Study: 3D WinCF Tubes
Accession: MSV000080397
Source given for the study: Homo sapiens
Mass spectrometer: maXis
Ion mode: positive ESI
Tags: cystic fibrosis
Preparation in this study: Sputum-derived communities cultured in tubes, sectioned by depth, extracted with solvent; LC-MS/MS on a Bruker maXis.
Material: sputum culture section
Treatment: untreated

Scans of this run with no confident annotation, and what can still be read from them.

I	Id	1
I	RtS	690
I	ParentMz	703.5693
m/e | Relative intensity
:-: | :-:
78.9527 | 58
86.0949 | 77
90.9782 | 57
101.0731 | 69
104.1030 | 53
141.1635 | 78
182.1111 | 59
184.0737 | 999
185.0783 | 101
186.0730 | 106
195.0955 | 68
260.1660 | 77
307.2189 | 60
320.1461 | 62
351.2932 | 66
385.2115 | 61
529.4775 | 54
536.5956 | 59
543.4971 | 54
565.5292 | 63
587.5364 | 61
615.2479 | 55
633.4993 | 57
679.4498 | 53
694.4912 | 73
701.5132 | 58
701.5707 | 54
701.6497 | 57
A weak lead: SM 34:1;O2, C39H79N2O6P, [M+H]+. (p = 0.51).
Peak assignments: m/z 86.0949 C5H12N+ | m/z 141.1635 C10H21+ | m/z 565.5292 C35H69N2O3+ | m/z 633.4993 C34H70N2O6P+

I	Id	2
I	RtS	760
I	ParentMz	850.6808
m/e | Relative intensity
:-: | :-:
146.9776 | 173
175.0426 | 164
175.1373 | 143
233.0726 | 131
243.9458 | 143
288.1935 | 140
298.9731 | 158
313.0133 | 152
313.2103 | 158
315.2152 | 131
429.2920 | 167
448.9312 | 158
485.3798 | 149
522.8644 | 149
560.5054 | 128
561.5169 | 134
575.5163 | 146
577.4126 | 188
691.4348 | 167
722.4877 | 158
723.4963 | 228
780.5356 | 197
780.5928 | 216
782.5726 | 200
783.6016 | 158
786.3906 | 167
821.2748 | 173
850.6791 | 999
Best ion formula, uncertain: C48H93NNaO9+. Another ion of the same compound would help confirm this.

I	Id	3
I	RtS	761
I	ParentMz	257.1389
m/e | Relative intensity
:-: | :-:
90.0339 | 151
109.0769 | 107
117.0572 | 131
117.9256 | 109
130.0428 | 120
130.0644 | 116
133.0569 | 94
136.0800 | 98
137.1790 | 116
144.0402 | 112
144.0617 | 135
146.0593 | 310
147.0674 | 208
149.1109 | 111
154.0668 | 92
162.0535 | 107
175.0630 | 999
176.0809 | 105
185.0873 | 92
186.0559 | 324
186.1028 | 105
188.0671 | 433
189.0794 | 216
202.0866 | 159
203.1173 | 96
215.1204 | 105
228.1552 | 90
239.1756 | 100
By mass alone: 109.0769 C6H9N2+, 90.0339 C6H4N+.
